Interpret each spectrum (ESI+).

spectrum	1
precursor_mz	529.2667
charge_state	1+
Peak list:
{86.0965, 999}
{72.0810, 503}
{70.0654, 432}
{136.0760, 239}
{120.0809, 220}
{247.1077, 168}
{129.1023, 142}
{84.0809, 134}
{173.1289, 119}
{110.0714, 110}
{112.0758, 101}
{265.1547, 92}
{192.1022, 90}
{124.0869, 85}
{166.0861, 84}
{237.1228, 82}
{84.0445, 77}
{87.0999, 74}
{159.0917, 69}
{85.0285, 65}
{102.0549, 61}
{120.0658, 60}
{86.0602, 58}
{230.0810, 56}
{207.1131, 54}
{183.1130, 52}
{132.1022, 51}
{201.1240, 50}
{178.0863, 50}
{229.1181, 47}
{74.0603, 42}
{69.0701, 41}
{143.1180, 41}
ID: Best ion formula, uncertain: C27H37N4O7+. The call may need more than this one scan. Confidence 0.73. Observed at 171 s.
Peaks:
  265.1547 = C14H21N2O3+
  247.1077 = C13H15N2O3+
  237.1228 = C12H17N2O3+
  230.0810 = C13H12NO3+
  229.1181 = C10H17N2O4+
  207.1131 = C11H15N2O2+
  201.1240 = C9H17N2O3+
  192.1022 = C11H14NO2+
  183.1130 = C9H15N2O2+
  178.0863 = C10H12NO2+
  173.1289 = C8H17N2O2+
  166.0861 = C9H12NO2+
  159.0917 = C10H11N2+
  143.1180 = C7H15N2O+
  136.0760 = C8H10NO+
  132.1022 = C6H14NO2+
  124.0869 = C6H10N3+
  120.0809 = C8H10N+
  120.0658 = C4H10NO3+
  112.0758 = C6H10NO+
  110.0714 = C5H8N3+
  102.0549 = C4H8NO2+
  86.0965 = C5H12N+
  86.0602 = C4H8NO+
  85.0285 = C4H5O2+
  84.0809 = C5H10N+
  84.0445 = C4H6NO+
  74.0603 = C3H8NO+
  72.0810 = C4H10N+
  70.0654 = C4H8N+
  69.0701 = C5H9+

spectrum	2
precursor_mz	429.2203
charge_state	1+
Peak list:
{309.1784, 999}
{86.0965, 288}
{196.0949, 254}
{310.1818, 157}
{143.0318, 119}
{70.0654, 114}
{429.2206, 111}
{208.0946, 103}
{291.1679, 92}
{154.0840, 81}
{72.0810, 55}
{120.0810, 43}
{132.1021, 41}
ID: Low-mass fragments fit 86.0965 C5H12N+, 72.0810 C4H10N+, 70.0654 C4H8N+. No formula scored well. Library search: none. Observed at 171 s.

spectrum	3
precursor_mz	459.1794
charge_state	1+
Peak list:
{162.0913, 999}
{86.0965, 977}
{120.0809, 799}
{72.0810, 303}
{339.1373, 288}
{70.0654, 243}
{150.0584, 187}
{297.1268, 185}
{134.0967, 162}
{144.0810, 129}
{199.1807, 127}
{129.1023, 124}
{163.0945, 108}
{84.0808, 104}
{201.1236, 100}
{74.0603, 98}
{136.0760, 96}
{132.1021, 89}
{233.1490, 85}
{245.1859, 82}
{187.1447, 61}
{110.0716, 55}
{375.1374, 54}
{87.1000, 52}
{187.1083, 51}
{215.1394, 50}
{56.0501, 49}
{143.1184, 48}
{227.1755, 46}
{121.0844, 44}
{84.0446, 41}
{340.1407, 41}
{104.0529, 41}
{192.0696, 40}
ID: Neutral losses: C6H10O5 to 297.1268. Ranked ion formulas (unconfirmed): C20H31N2O8S+, score 0.65. Assuming C20H31N2O8S+: fragments: 375.1374 C19H23N2O4S+, 339.1373 C16H23N2O4S+, 297.1268 C14H21N2O3S+, 245.1859 C12H25N2O3+, 233.1490 C10H21N2O4+, 227.1755 C12H23N2O2+, 215.1394 C10H19N2O3+, 201.1236 C9H17N2O3+, 199.1807 C11H23N2O+, 192.0696 C7H14NO3S+, 187.1447 C9H19N2O2+, 187.1083 C8H15N2O3+, 162.0913 C10H12NO+, 150.0584 C5H12NO2S+, 144.0810 C10H10N+, 143.1184 C7H15N2O+, 136.0760 C8H10NO+, 134.0967 C9H12N+, 132.1021 C6H14NO2+, 120.0809 C8H10N+, 104.0529 C4H10NS+, 86.0965 C5H12N+, 84.0808 C5H10N+, 84.0446 C4H6NO+, 74.0603 C3H8NO+, 72.0810 C4H10N+, 70.0654 C4H8N+, 56.0501 C3H6N+. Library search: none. Observed at 173 s.

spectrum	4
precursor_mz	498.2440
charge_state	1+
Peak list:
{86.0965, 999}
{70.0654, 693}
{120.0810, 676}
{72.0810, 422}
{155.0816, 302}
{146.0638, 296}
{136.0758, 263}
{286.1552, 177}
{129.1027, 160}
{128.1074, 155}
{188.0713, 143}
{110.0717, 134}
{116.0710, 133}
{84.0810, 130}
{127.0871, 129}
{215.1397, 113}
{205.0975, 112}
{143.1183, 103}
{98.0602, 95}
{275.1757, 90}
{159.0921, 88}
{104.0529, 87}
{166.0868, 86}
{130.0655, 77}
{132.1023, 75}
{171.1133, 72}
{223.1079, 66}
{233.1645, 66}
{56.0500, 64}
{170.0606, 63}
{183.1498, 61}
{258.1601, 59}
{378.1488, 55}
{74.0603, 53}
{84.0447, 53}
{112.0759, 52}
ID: Best ion formula, uncertain: C23H36N3O9+. A better scan would help confirm this. Confidence 0.74. Observed at 174 s.
Peaks:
  286.1552 = C16H20N3O2+
  275.1757 = C16H23N2O2+
  258.1601 = C15H20N3O+
  233.1645 = C14H21N2O+
  223.1079 = C11H15N2O3+
  215.1397 = C10H19N2O3+
  205.0975 = C11H13N2O2+
  188.0713 = C11H10NO2+
  183.1498 = C10H19N2O+
  171.1133 = C8H15N2O2+
  170.0606 = C11H8NO+
  166.0868 = C9H12NO2+
  159.0921 = C10H11N2+
  155.0816 = C7H11N2O2+
  143.1183 = C7H15N2O+
  136.0758 = C8H10NO+
  132.1023 = C6H14NO2+
  130.0655 = C9H8N+
  128.1074 = C7H14NO+
  127.0871 = C6H11N2O+
  120.0810 = C8H10N+
  116.0710 = C5H10NO2+
  112.0759 = C6H10NO+
  110.0717 = C5H8N3+
  98.0602 = C5H8NO+
  86.0965 = C5H12N+
  84.0810 = C5H10N+
  84.0447 = C4H6NO+
  74.0603 = C3H8NO+
  72.0810 = C4H10N+
  70.0654 = C4H8N+
  56.0500 = C3H6N+

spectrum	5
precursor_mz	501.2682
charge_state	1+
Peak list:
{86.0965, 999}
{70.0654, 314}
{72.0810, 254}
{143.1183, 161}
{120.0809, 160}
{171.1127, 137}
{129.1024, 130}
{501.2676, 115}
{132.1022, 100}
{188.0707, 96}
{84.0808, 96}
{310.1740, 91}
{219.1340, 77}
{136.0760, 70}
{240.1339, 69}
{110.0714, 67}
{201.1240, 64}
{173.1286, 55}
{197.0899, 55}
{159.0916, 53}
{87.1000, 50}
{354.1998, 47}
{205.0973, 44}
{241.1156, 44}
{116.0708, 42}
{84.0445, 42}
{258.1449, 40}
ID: C24H38N4NaO6+; most likely C24H38N4O6 as [M+Na]+. No structure assigned. Another ion of the same compound would help confirm this. Confidence 0.86. Observed at 175 s.
Peaks:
  501.2676 = C24H38N4NaO6+ (precursor)
  354.1998 = C15H29N3NaO5+
  310.1740 = C13H25N3NaO4+
  258.1449 = C11H20N3O4+
  241.1156 = C9H18N2NaO4+
  240.1339 = C11H18N3O3+
  219.1340 = C9H19N2O4+
  205.0973 = C11H13N2O2+
  201.1240 = C9H17N2O3+
  197.0899 = C7H14N2NaO3+
  188.0707 = C11H10NO2+
  173.1286 = C8H17N2O2+
  171.1127 = C8H15N2O2+
  159.0916 = C10H11N2+
  143.1183 = C7H15N2O+
  136.0760 = C8H10NO+
  132.1022 = C6H14NO2+
  120.0809 = C8H10N+
  116.0708 = C5H10NO2+
  110.0714 = C5H8N3+
  86.0965 = C5H12N+
  84.0808 = C5H10N+
  84.0445 = C4H6NO+
  72.0810 = C4H10N+
  70.0654 = C4H8N+

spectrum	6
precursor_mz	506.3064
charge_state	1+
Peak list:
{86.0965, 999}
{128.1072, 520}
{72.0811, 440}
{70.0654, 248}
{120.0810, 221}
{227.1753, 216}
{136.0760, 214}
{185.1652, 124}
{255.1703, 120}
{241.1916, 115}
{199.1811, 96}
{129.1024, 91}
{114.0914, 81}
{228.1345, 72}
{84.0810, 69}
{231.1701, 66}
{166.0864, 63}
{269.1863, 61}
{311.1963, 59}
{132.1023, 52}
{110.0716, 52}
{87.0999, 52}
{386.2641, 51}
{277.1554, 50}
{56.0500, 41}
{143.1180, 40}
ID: Low-mass fragments fit 136.0760 C8H10NO+, 132.1023 C6H14NO2+, 128.1072 C7H14NO+, 120.0810 C8H10N+, 114.0914 C6H12NO+, 110.0716 C5H8N3+, 86.0965 C5H12N+, 84.0810 C5H10N+, 72.0811 C4H10N+, 70.0654 C4H8N+. No formula scored well. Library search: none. Observed at 177 s.

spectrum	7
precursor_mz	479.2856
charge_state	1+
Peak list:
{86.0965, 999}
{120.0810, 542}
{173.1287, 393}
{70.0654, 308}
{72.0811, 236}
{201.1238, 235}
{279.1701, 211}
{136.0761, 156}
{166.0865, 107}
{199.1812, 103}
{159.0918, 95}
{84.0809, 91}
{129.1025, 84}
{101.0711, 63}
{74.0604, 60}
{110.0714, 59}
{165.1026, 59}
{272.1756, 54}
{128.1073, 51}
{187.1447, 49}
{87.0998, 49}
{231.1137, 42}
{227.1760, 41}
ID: C24H39N4O6+; most likely C24H38N4O6 as [M+H]+. No structure assigned. Likely class: Polypeptides. A better scan would help confirm this. Confidence 0.85. Observed at 177 s.
Peaks:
  279.1701 = C15H23N2O3+
  272.1756 = C16H22N3O+
  231.1137 = C13H15N2O2+
  227.1760 = C12H23N2O2+
  201.1238 = C9H17N2O3+
  199.1812 = C11H23N2O+
  187.1447 = C9H19N2O2+
  173.1287 = C8H17N2O2+
  166.0865 = C9H12NO2+
  165.1026 = C9H13N2O+
  159.0918 = C10H11N2+
  136.0761 = C8H10NO+
  128.1073 = C7H14NO+
  120.0810 = C8H10N+
  110.0714 = C5H8N3+
  101.0711 = C4H9N2O+
  86.0965 = C5H12N+
  84.0809 = C5H10N+
  74.0604 = C3H8NO+
  72.0811 = C4H10N+
  70.0654 = C4H8N+

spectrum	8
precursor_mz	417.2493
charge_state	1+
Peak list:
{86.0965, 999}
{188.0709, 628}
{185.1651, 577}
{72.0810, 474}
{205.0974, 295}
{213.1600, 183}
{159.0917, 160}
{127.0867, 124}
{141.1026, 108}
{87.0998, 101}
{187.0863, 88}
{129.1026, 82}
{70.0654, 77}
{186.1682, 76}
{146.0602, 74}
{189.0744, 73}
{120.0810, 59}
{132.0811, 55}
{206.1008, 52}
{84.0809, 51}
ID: [M+H]+ of C22H32N4O4; a weak lead is CCC(C)C(N)C(=O)NC(C(=O)NC(Cc1c[nH]c2ccccc12)C(=O)O)C(C)C or something close to it. Likely class: Polypeptides. Confidence 0.53. Observed at 178 s.
Chance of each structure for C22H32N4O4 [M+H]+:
  CCC(C)C(N)C(=O)NC(C(=O)NC(Cc1c[nH]c2ccccc12)C(=O)O)C(C)C, p=15%
  CCC(C)C(NC(=O)C(N)C(C)C)C(=O)NC(Cc1c[nH]c2ccccc12)C(=O)O, p=8%
  CC(C)CC(N)C(=O)NC(C(=O)NC(Cc1c[nH]c2ccccc12)C(=O)O)C(C)C, p=8%
  other, p=69%
Peaks:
  213.1600 = C11H21N2O2+
  205.0974 = C11H13N2O2+
  188.0709 = C11H10NO2+
  187.0863 = C11H11N2O+
  185.1651 = C10H21N2O+
  159.0917 = C10H11N2+
  146.0602 = C9H8NO+
  141.1026 = C7H13N2O+
  132.0811 = C9H10N+
  127.0867 = C6H11N2O+
  120.0810 = C8H10N+
  86.0965 = C5H12N+
  84.0809 = C5H10N+
  72.0810 = C4H10N+
  70.0654 = C4H8N+

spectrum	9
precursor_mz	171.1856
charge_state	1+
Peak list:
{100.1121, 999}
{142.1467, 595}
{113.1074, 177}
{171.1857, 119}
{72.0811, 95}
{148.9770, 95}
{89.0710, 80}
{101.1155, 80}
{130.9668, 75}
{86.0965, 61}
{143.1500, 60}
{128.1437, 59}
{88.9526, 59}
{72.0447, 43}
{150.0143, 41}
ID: C10H23N2+; most likely C10H22N2 as [M+H]+. No structure assigned. Confidence 0.89. Observed at 179 s.
Chance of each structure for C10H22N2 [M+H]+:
  N,N,N',N'-tetraethylethene-1,2-diamine, CCN(C=CN(CC)CC)CC, p=17%
  other, p=83%
Peaks:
  171.1857 = C10H23N2+ (precursor)
  128.1437 = C8H18N+ (C2H5N lost)
  113.1074 = C6H13N2+ (C4H10 lost)
  100.1121 = C6H14N+ (C4H9N lost)
  86.0965 = C5H12N+ (C5H11N lost)
  72.0811 = C4H10N+ (C6H13N lost)

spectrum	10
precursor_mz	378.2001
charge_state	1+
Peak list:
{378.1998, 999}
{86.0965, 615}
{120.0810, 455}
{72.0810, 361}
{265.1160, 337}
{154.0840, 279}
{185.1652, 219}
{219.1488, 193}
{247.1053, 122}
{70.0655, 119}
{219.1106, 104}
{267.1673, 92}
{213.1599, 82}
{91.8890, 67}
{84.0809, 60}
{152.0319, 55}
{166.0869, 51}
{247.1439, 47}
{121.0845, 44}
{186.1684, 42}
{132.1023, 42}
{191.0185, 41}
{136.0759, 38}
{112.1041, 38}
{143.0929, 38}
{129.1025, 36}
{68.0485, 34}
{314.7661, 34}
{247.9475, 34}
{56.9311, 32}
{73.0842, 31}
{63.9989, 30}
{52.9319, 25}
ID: C17H29N3NaO5+; most likely C17H29N3O5 as [M+Na]+. No structure assigned. Confidence 0.77. Observed at 180 s.
Peaks:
  378.1998 = C17H29N3NaO5+ (precursor)
  267.1673 = C12H24N2NaO3+
  265.1160 = C11H18N2NaO4+
  247.1439 = C14H19N2O2+
  247.1053 = C11H16N2NaO3+
  219.1488 = C13H19N2O+
  219.1106 = C10H16N2NaO2+
  213.1599 = C11H21N2O2+
  185.1652 = C10H21N2O+
  166.0869 = C9H12NO2+
  154.0840 = C6H13NNaO2+
  152.0319 = C5H7NNaO3+
  136.0759 = C8H10NO+
  132.1023 = C6H14NO2+
  120.0810 = C8H10N+
  86.0965 = C5H12N+
  84.0809 = C5H10N+
  72.0810 = C4H10N+
  70.0655 = C4H8N+

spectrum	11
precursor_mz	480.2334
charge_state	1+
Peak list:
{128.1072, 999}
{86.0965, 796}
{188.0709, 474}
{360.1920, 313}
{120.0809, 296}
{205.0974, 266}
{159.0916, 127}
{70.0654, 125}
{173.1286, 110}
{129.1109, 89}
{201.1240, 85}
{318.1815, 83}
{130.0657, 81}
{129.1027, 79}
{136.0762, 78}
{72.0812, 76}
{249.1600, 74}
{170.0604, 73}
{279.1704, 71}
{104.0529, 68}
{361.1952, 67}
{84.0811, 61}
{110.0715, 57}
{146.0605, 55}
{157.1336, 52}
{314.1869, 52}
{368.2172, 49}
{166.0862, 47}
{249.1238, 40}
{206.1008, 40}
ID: C23H34N3O8+; most likely C23H33N3O8 as [M+H]+. No structure assigned. Confidence 0.80. Observed at 180 s.
Peaks:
  368.2172 = C18H30N3O5+
  360.1920 = C19H26N3O4+
  318.1815 = C17H24N3O3+
  314.1869 = C18H24N3O2+
  279.1704 = C15H23N2O3+
  249.1600 = C14H21N2O2+
  249.1238 = C13H17N2O3+
  205.0974 = C11H13N2O2+
  201.1240 = C9H17N2O3+
  188.0709 = C11H10NO2+
  173.1286 = C8H17N2O2+
  170.0604 = C11H8NO+
  166.0862 = C9H12NO2+
  159.0916 = C10H11N2+
  157.1336 = C8H17N2O+
  146.0605 = C9H8NO+
  136.0762 = C8H10NO+
  130.0657 = C9H8N+
  128.1072 = C7H14NO+
  120.0809 = C8H10N+
  110.0715 = C5H8N3+
  86.0965 = C5H12N+
  84.0811 = C5H10N+
  72.0812 = C4H10N+
  70.0654 = C4H8N+

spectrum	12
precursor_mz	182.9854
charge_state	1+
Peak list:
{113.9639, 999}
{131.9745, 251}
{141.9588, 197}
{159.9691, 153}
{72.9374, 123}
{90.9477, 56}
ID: Likely inorganic or metal-containing ion. Confidence 0.80. Observed at 180 s.

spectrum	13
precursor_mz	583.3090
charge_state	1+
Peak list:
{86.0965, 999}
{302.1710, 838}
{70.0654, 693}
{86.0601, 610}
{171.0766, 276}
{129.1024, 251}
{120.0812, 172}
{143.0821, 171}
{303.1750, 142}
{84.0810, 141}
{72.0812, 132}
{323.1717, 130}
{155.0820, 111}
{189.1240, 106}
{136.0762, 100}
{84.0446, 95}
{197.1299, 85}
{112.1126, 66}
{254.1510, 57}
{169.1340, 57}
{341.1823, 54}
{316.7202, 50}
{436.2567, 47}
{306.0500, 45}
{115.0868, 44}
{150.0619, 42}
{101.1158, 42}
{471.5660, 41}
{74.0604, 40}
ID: C26H43N6O9+; most likely C26H42N6O9 as [M+H]+. No structure assigned. Confidence 0.86. Observed at 180 s.
Peaks:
  436.2567 = C21H34N5O5+
  341.1823 = C15H25N4O5+
  323.1717 = C15H23N4O4+
  302.1710 = C13H24N3O5+
  254.1510 = C12H20N3O3+
  189.1240 = C8H17N2O3+
  171.0766 = C7H11N2O3+
  169.1340 = C9H17N2O+
  155.0820 = C7H11N2O2+
  143.0821 = C6H11N2O2+
  136.0762 = C8H10NO+
  120.0812 = C8H10N+
  115.0868 = C5H11N2O+
  112.1126 = C7H14N+
  86.0965 = C5H12N+
  86.0601 = C4H8NO+
  84.0810 = C5H10N+
  84.0446 = C4H6NO+
  74.0604 = C3H8NO+
  72.0812 = C4H10N+
  70.0654 = C4H8N+

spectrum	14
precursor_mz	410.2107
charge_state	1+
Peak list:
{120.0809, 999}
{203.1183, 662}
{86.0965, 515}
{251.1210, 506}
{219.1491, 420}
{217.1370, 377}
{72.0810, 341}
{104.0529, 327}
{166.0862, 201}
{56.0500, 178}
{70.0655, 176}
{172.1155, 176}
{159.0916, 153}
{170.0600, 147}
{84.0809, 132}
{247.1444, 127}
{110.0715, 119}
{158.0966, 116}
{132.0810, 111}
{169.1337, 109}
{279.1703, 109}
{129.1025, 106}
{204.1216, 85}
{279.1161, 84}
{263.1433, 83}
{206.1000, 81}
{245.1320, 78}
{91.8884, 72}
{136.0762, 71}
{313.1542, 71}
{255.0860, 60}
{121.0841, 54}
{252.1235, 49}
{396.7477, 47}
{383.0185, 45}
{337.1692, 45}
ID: [M+H]+ of C20H31N3O4S; a weak lead is Met-Leu-Phe acetate salt, CSCCC(N)C(=O)NC(CC(C)C)C(=O)NC(Cc1ccccc1)C(=O)O or something close to it. Likely class: Polypeptides. Confidence 0.52. Observed at 181 s.
Peaks:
  313.1542 = C18H21N2O3+ (C2H11NOS lost)
  279.1703 = C15H23N2O3+
  279.1161 = C14H19N2O2S+
  251.1210 = C13H19N2OS+
  247.1444 = C14H19N2O2+
  219.1491 = C13H19N2O+
  217.1370 = C10H21N2OS+
  206.1000 = C12H16NS+
  203.1183 = C12H15N2O+
  172.1155 = C9H18NS+
  169.1337 = C9H17N2O+
  166.0862 = C9H12NO2+
  159.0916 = C10H11N2+
  158.0966 = C11H12N+
  136.0762 = C8H10NO+
  132.0810 = C9H10N+
  120.0809 = C8H10N+
  110.0715 = C5H8N3+
  104.0529 = C4H10NS+
  86.0965 = C5H12N+
  84.0809 = C5H10N+
  72.0810 = C4H10N+
  70.0655 = C4H8N+
  56.0500 = C3H6N+

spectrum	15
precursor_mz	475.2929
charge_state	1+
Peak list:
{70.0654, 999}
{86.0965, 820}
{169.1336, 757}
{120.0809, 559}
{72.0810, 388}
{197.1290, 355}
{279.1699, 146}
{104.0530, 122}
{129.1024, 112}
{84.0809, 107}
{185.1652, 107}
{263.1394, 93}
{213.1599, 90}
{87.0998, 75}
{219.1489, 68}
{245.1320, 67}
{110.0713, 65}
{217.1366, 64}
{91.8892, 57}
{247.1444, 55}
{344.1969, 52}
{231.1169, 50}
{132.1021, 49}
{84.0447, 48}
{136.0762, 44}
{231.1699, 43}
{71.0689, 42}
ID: C25H39N4O5+; most likely C25H38N4O5 as [M+H]+. No structure assigned. A better scan would help confirm this. Confidence 0.83. Observed at 181 s.
Chance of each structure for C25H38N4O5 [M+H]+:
  CCC(C)C(NC(=O)C1CCCN1C(=O)C(Cc1ccccc1)NC(=O)C(N)C(C)C)C(=O)O (in silico), p=11%
  CC(C)CC(NC(=O)C1CCCN1C(=O)C(Cc1ccccc1)NC(=O)C(N)C(C)C)C(=O)O (in silico), p=4%
  other, p=85%
Peaks:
  344.1969 = C19H26N3O3+
  279.1699 = C15H23N2O3+
  263.1394 = C14H19N2O3+
  247.1444 = C14H19N2O2+
  245.1320 = C19H17+
  231.1699 = C11H23N2O3+
  231.1169 = C18H15+
  219.1489 = C13H19N2O+
  213.1599 = C11H21N2O2+
  197.1290 = C10H17N2O2+
  185.1652 = C10H21N2O+
  169.1336 = C9H17N2O+
  136.0762 = C8H10NO+
  132.1021 = C6H14NO2+
  120.0809 = C8H10N+
  110.0713 = C5H8N3+
  86.0965 = C5H12N+
  84.0809 = C5H10N+
  84.0447 = C4H6NO+
  72.0810 = C4H10N+
  70.0654 = C4H8N+

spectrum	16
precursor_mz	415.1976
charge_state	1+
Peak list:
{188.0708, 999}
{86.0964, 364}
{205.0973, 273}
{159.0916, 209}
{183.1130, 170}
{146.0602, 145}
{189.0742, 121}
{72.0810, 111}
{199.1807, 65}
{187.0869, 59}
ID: C21H27N4O5+; most likely C21H26N4O5 as [M+H]+. No structure assigned. Likely class: Carboxylic acids and derivatives. Confidence 0.85. Observed at 181 s.
Chance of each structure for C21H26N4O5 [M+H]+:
  CC(C)C(NC(=O)C1CCC(=O)N1)C(=O)NC(Cc1c[nH]c2ccccc12)C(=O)O (in silico), p=14%
  other, p=86%
Peaks:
  205.0973 = C11H13N2O2+
  188.0708 = C11H10NO2+
  187.0869 = C11H11N2O+
  183.1130 = C9H15N2O2+
  159.0916 = C10H11N2+
  146.0602 = C9H8NO+
  86.0964 = C5H12N+
  72.0810 = C4H10N+

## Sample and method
Sample origin: Enterococcus faecalis
MS platform: Q Exactive
Preparation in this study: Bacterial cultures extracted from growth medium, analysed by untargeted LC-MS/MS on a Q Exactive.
Sample: treatment: no bile acids (control); strain: G000007785 | Enterococcus faecalis SF19; material: bacterial culture; time: 0 h
Dataset: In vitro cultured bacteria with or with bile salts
